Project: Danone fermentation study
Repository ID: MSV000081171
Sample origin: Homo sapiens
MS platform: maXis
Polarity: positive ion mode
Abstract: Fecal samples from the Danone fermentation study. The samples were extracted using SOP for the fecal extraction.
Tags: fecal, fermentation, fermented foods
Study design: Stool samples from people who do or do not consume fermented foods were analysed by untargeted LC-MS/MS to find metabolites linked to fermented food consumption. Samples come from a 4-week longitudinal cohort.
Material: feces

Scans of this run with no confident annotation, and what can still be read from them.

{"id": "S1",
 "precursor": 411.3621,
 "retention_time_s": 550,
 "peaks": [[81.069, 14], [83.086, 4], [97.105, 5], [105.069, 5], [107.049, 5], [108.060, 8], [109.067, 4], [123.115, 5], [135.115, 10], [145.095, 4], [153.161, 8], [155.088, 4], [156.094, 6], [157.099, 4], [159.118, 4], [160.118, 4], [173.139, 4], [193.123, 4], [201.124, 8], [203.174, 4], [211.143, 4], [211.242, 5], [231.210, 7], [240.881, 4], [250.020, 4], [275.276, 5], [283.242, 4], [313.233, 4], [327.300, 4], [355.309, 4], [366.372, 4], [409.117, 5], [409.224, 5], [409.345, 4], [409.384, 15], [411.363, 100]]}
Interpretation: Composition C29H47O+; not identified further. A better scan would help confirm this.

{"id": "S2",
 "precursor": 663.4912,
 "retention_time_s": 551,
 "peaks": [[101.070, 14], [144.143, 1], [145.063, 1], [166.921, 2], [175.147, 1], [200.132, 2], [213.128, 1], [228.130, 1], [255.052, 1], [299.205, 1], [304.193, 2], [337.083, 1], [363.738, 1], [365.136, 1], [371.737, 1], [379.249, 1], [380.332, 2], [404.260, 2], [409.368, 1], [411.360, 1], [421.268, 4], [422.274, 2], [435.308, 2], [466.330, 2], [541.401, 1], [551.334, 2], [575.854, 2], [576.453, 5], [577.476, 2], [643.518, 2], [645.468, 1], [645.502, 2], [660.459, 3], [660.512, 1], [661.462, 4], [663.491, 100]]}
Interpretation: Best ion formula, uncertain: C36H68N2NaO7+. A better scan would help confirm this.
Ranked candidates for C36H68N2O7 [M+Na]+: CC(C)CCCCCCCCCCCC(=O)OC(CCCCCCCCCCC(C)C)CC(=O)NCC(=O)NC(CO)C(=O)O, p=28% | Topostin D (D640), CCCCCCCCCCCCCC(CC(=O)NCC(=O)NC(CO)C(=O)O)OC(=O)CCCCCCCCCCCC(C)C, p=10% | NAGlySer 15:0/16:0, CCCCCCCCCCCCCCC(=O)OC(CCCCCCCC)CCCCCCC(=O)NCC(=O)NC(CO)C(=O)O, p=3% | none of these, p=59%

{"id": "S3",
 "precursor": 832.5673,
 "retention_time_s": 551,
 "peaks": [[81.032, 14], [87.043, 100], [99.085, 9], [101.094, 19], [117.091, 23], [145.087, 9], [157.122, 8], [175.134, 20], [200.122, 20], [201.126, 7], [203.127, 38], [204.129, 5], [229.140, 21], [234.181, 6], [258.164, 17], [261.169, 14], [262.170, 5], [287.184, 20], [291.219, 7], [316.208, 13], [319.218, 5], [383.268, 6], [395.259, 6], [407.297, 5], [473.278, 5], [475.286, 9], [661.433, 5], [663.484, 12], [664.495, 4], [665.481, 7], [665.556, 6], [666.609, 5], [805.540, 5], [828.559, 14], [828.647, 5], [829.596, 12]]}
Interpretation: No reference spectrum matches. No confident formula. Small ions: 117.091 C6H13O2+, 87.043 C4H7O2+.

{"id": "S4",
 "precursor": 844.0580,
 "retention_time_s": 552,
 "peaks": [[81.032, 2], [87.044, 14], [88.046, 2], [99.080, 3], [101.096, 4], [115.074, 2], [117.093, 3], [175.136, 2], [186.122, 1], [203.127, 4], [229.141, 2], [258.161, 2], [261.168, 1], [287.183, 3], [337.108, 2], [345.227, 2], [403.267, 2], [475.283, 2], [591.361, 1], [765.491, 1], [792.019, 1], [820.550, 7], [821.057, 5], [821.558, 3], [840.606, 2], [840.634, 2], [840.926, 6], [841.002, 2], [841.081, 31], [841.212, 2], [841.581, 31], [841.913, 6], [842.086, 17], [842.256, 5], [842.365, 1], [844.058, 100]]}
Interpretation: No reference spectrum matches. No confident formula. Small ions: 101.096 C6H13O+, 87.044 C4H7O2+.

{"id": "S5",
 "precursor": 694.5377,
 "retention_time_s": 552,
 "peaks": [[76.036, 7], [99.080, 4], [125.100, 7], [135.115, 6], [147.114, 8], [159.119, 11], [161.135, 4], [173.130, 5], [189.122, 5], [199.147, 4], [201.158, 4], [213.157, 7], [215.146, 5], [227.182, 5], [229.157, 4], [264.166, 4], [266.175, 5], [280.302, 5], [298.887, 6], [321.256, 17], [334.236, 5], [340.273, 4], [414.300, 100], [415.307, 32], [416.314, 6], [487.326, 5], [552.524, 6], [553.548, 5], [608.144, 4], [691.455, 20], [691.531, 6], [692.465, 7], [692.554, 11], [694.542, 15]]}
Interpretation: Best ion formula, uncertain: C44H72NO5+. A better scan would help confirm this.

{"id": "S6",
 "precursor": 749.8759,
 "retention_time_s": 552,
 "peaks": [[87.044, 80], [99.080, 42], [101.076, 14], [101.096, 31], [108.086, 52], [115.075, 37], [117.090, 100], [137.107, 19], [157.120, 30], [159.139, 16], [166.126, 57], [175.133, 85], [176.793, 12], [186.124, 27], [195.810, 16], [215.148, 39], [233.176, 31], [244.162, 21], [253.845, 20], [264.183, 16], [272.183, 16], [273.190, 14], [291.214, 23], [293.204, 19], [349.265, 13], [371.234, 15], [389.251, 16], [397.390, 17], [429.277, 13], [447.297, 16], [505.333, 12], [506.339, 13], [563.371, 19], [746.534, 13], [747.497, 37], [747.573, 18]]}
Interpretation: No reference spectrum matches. No confident formula. Small ions: 137.107 C8H13N2+, 87.044 C4H7O2+.

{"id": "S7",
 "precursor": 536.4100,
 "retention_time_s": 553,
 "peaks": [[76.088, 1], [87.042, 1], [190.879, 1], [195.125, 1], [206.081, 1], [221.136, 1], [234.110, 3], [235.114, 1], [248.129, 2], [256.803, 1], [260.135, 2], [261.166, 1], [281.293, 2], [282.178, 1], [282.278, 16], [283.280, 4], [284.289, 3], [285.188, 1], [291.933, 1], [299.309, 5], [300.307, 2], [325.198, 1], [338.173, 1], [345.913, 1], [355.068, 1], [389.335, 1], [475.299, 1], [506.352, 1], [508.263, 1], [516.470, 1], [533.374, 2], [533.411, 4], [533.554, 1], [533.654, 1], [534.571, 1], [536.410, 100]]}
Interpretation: Fragments: 338.173 C21H24NO3+, 282.278 C18H36NO+, 248.129 C14H18NO3+, 206.081 C11H12NO3+. Best ion formula, uncertain: C35H54NO3+.

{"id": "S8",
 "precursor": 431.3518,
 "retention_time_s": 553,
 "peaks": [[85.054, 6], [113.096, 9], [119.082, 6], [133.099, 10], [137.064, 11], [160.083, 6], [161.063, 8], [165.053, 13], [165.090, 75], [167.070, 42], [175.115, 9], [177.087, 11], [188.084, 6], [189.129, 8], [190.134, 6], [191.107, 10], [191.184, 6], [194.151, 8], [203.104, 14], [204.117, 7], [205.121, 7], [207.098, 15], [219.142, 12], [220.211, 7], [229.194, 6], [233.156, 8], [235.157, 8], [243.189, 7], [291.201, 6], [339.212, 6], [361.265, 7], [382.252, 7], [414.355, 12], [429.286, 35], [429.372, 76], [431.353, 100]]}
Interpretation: Best ion formula, uncertain: C28H47O3+.

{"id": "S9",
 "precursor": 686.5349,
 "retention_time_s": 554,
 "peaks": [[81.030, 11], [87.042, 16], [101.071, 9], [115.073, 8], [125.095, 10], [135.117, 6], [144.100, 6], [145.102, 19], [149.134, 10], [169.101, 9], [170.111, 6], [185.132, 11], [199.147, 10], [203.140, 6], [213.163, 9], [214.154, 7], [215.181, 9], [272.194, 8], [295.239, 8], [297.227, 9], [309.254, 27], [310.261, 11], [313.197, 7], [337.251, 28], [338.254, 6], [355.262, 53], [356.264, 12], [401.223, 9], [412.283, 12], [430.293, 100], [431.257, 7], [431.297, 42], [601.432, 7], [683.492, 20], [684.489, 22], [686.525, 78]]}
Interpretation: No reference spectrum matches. No confident formula. Small ions: 169.101 C13H13+, 145.102 C11H13+, 135.117 C10H15+, 101.071 C4H9N2O+.

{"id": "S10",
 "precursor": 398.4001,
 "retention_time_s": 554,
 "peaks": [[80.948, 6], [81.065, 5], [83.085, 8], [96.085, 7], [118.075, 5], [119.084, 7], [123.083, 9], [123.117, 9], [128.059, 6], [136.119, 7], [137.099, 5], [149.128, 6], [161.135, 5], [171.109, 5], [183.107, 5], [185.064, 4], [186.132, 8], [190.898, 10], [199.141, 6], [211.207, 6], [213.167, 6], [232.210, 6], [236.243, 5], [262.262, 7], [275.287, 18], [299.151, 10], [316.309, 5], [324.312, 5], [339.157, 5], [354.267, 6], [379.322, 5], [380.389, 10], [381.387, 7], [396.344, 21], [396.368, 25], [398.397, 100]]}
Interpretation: Best ion formula, uncertain: C25H52NO2+. A better scan would help confirm this.

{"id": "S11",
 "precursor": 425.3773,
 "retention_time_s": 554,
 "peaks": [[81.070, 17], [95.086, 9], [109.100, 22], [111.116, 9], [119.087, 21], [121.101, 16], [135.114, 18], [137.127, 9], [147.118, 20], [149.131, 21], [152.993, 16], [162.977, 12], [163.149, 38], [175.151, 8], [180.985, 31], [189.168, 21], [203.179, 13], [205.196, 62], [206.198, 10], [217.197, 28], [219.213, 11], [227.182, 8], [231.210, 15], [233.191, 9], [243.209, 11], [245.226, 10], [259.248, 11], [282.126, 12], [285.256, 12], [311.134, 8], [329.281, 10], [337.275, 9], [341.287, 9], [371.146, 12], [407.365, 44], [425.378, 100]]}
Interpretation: Composition C30H49O+; not identified further.

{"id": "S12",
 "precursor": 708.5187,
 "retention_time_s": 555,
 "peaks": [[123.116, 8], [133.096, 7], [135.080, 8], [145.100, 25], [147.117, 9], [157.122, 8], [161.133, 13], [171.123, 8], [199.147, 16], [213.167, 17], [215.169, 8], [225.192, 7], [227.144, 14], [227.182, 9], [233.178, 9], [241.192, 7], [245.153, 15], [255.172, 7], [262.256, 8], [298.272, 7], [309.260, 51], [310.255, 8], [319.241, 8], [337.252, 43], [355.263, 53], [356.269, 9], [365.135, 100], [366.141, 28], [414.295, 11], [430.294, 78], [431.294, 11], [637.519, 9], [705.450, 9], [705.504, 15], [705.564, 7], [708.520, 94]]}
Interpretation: Likely formula C42H71NO6 ([M+Na]+, ion C42H71NNaO6+). Class: Steroids and steroid derivatives. This ion alone may not settle the call.

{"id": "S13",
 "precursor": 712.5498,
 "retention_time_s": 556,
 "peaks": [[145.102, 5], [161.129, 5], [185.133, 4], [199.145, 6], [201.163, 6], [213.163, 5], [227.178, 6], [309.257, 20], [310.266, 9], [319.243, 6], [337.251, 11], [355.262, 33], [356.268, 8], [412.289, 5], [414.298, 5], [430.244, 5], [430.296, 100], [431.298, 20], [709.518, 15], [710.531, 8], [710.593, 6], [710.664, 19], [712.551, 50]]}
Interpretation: Likely formula C44H73NO6 ([M+H]+, ion C44H74NO6+). Class: Steroids and steroid derivatives.
Ranked candidates for C44H73NO6 [M+H]+: CCCCCCCCC=CCCCCCCCC(=O)OC1CCC2(C)C(CCC3C2CC(=O)C2(C)C(C(C)CCC(=O)NCC(=O)O)CCC32)C1 (in silico), p=16% | none of these, p=84%

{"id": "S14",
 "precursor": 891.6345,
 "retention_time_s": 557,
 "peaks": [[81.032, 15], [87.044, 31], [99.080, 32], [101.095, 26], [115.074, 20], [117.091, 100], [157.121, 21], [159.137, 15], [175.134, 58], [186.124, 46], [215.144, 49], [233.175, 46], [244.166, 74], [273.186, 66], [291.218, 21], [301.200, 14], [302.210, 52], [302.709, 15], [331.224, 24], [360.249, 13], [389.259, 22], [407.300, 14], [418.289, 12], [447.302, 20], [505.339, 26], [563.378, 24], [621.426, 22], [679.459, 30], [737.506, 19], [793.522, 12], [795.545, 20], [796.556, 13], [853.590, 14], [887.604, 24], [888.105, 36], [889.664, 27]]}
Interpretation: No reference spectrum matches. No confident formula. Small ions: 117.091 C6H13O2+, 87.044 C4H7O2+.

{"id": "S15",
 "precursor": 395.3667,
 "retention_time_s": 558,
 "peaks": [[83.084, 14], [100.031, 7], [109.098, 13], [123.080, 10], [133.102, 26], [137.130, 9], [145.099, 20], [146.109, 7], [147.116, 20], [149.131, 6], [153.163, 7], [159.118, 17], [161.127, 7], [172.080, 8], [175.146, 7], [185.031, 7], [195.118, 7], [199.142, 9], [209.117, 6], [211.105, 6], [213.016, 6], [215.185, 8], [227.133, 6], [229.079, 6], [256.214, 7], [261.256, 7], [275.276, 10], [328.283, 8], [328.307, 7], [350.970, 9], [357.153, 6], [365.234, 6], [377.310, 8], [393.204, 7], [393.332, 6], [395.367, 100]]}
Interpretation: Best ion formula, uncertain: C29H47+. A better scan would help confirm this.

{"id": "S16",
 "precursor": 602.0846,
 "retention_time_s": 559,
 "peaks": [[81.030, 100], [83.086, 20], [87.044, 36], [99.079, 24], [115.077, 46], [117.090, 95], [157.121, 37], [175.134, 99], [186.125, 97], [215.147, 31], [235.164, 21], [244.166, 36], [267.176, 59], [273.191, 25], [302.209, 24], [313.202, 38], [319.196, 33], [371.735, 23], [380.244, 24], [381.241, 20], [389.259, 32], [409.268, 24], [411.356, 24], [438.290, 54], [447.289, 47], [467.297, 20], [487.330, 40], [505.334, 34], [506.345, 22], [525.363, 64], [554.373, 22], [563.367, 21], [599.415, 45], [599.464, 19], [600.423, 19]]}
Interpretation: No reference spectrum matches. No confident formula. Small ions: 87.044 C4H7O2+, 83.086 C6H11+.
